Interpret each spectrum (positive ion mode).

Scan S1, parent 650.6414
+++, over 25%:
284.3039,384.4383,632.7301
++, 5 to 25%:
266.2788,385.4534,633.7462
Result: Composition C42H84NO3+; not identified further. A better scan would help confirm this. RT 63.7 min.

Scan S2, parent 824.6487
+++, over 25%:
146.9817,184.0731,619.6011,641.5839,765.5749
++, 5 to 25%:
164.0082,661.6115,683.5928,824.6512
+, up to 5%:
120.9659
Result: Best ion formula, uncertain: C46H92NNaO7P+. Likely class: Glycerophospholipids. RT 64.5 min.
Peak formulas, by exact mass: 824.6512 C46H92NNaO7P+ (precursor) | 765.5749 C43H83NaO7P+ (C3H9N lost) | 164.0082 C2H8NNaO4P+ | 146.9817 C2H5NaO4P+

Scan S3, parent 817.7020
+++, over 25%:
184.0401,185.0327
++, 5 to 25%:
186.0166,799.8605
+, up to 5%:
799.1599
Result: Best ion formula, uncertain: C47H96N2O6P+. The selected precursor is its M+2 isotope peak. RT 63.6 min.

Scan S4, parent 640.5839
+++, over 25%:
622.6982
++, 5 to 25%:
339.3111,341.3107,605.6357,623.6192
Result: Best ion formula, uncertain: C39H78NO5+. Much of the strong signal is not assigned to this ion. RT 63.5 min.

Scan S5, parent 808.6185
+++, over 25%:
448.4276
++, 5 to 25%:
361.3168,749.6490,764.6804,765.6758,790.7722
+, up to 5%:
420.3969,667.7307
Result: Composition C47H87NO7P+; not identified further. Likely class: Glycerophospholipids. A better scan would help confirm this. RT 63.7 min.

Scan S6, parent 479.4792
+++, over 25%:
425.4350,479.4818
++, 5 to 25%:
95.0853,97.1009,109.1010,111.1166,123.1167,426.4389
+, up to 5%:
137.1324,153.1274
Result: Best ion formula, uncertain: C32H63O2+. RT 63.8 min.
Peak formulas, by exact mass: 479.4818 C32H63O2+ (precursor) | 425.4350 C28H57O2+ (C4H6 lost) | 153.1274 C10H17O+ | 137.1324 C10H17+ | 123.1167 C9H15+ | 111.1166 C8H15+ | 109.1010 C8H13+ | 97.1009 C7H13+ | 95.0853 C7H11+

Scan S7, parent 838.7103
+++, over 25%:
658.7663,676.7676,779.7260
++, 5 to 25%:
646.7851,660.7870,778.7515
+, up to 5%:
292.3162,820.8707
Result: Composition C50H96NO8+; not identified further. A better scan would help confirm this. Much of the strong signal is not assigned to this ion. RT 64.7 min.

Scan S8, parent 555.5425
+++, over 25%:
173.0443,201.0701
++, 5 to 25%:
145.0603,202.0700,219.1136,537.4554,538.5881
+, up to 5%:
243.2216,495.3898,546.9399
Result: Best ion formula, uncertain: C34H71N2O3+. A better scan would help confirm this. RT 63.9 min.

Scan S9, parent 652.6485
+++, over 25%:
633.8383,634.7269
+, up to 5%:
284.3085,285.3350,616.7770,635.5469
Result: Reads as inorganic or metal-containing ion. RT 64.5 min.

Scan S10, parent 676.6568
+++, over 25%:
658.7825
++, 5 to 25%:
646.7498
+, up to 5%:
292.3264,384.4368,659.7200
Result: Reads as inorganic or metal-containing ion. RT 64.7 min.

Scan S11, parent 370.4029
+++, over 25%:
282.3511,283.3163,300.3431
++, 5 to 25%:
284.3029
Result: Composition C24H52NO+; not identified further. A better scan would help confirm this. Much of the strong signal is not assigned to this ion. RT 64.0 min.

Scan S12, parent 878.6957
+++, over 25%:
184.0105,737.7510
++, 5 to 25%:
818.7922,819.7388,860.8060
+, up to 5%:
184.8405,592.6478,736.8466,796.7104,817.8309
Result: Best ion formula, uncertain: C52H97NO7P+. This ion alone may not settle the call. Much of the strong signal is not assigned to this ion. RT 64.1 min.

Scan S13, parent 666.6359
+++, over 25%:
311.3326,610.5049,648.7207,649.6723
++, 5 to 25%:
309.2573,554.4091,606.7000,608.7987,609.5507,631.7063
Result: Best ion formula, uncertain: C42H84NO4+. Much of the strong signal is not assigned to this ion. RT 64.7 min.

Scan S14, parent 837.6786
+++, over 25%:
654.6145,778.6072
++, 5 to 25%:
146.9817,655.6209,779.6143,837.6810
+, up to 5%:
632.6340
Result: Likely the lipid SM 42:1;O2 (C47H95N2O6P, [M+Na]+). RT 63.6 min.
Peak formulas, by exact mass: 837.6810 C47H95N2NaO6P+ (precursor) | 778.6072 C44H86NNaO6P+ (C3H9N lost) | 654.6145 C42H81NNaO2+ | 146.9817 C2H5NaO4P+

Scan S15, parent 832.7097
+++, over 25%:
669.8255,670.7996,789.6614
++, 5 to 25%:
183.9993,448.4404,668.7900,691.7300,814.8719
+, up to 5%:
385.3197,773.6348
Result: Best ion formula, uncertain: C48H96NO9+. The selected precursor is its M+2 isotope peak. RT 63.6 min.

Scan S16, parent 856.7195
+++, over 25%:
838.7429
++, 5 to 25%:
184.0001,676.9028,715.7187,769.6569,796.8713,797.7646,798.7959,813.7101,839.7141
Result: Best ion formula, uncertain: C50H98NO9+. A better scan would help confirm this. Much of the strong signal is not assigned to this ion. RT 64.5 min.

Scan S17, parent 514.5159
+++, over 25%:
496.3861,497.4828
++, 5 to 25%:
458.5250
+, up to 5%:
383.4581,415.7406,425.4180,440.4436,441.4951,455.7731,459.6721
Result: Best ion formula, uncertain: C32H68NO3+. A better scan would help confirm this. RT 63.8 min.

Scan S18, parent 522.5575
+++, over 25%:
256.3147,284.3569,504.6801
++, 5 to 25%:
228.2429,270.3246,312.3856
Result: Best ion formula, uncertain: C35H72NO+. A better scan would help confirm this. RT 64.4 min.

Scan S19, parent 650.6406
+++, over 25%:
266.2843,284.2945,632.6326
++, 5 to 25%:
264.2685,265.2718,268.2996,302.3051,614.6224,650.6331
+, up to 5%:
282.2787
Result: Tentatively the lipid Cer 42:1;O2 (C42H83NO3, [M+H]+). RT 64.7 min.
Peak formulas, by exact mass: 632.6326 C42H82NO2+ (H2O lost) | 614.6224 C42H80NO+ (2 H2O lost) | 302.3051 C18H40NO2+ | 284.2945 C18H38NO+ | 268.2996 C18H38N+ | 266.2843 C18H36N+ | 264.2685 C18H34N+

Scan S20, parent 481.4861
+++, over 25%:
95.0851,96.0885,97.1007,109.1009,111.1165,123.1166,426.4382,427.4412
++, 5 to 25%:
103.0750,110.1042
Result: Fragments with one fitting formula: 123.1166 C9H15+, 111.1165 C8H15+, 109.1009 C8H13+, 103.0750 C5H11O2+, 97.1007 C7H13+, 95.0851 C7H11+. No formula scored well. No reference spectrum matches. RT 63.9 min.

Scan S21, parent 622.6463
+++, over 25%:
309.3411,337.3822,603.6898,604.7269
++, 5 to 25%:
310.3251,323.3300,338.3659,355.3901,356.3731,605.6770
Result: Best ion formula, uncertain: C41H84NO2+. RT 64.8 min.

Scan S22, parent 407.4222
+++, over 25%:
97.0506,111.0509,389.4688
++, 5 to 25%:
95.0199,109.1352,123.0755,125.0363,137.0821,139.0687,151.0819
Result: Composition C28H55O+; not identified further. A better scan would help confirm this. Much of the strong signal is not assigned to this ion. RT 63.9 min.

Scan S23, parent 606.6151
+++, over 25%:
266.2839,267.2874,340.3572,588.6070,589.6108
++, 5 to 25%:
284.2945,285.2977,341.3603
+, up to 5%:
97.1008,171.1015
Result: C40H80NO2+; most likely C40H79NO2 as [M+H]+. No structure assigned. RT 64.2 min.
Candidates for C40H79NO2 [M+H]+, with the chance of each: N-[(E,2S,3R)-3-hydroxyoctadec-4-en-2-yl]docosanamide, CCCCCCCCCCCCCC=CC(O)C(C)NC(=O)CCCCCCCCCCCCCCCCCCCCC, p=0.30 | other, p=0.70
Peak formulas, by exact mass: 588.6070 C40H78NO+ (H2O lost) | 340.3572 C22H46NO+ | 284.2945 C18H38NO+ | 266.2839 C18H36N+

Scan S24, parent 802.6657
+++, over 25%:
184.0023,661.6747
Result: Best ion formula, uncertain: C46H93NO7P+. A better scan would help confirm this. RT 64.6 min.

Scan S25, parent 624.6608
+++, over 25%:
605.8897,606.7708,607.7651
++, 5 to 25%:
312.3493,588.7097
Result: Reads as inorganic or metal-containing ion. RT 63.8 min.

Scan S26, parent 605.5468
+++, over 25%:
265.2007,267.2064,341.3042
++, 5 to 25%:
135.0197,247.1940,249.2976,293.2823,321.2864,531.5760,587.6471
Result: Best ion formula, uncertain: C39H73O4+. RT 63.5 min.

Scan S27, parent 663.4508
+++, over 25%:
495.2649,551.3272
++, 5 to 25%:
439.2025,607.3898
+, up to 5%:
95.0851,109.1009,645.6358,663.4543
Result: Likely Tris(2,4-di-tert-butylphenyl)phosphate, CC(C)(C)c1ccc(OP(=O)(Oc2ccc(C(C)(C)C)cc2C(C)(C)C)Oc2ccc(C(C)(C)C)cc2C(C)(C)C)c(C(C)(C)C)c1 or a close isomer (C42H63O4P, [M+H]+). Likely class: Organic phosphoric acids and derivatives. RT 64.1 min.
Candidates for C42H63O4P [M+H]+, with the chance of each: Tris(2,4-di-tert-butylphenyl)phosphate, CC(C)(C)c1ccc(OP(=O)(Oc2ccc(C(C)(C)C)cc2C(C)(C)C)Oc2ccc(C(C)(C)C)cc2C(C)(C)C)c(C(C)(C)C)c1, p=0.40 | tris(3,5-ditert-butylphenyl) phosphate, CC(C)(C)c1cc(OP(=O)(Oc2cc(C(C)(C)C)cc(C(C)(C)C)c2)Oc2cc(C(C)(C)C)cc(C(C)(C)C)c2)cc(C(C)(C)C)c1, p=0.04 | other, p=0.56
Peak formulas, by exact mass: 663.4543 C42H64O4P+ (precursor) | 607.3898 C38H56O4P+ (C4H8 lost) | 551.3272 C34H48O4P+ | 495.2649 C30H40O4P+ | 439.2025 C26H32O4P+

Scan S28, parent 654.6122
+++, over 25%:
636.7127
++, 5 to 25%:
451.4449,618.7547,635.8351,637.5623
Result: Reads as inorganic or metal-containing ion. RT 64.2 min.

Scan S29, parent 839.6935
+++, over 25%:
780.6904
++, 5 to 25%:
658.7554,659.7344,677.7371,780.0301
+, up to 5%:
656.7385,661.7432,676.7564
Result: Best ion formula, uncertain: C47H97N2NaO6P+. A better scan would help confirm this. RT 64.4 min.

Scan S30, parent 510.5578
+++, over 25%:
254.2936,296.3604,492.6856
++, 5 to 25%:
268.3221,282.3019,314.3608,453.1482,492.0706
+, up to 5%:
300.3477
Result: Composition C34H72NO+; not identified further. A better scan would help confirm this. RT 64.5 min.

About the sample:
Species: Homo sapiens
Acquired on: LTQ Orbitrap Velos
Time: 18 hours
Method: lipidomics, positive mode
Treatment: MERS-CoV delta35 mutant infection
Material: Calu-3 2B4 cells
Title: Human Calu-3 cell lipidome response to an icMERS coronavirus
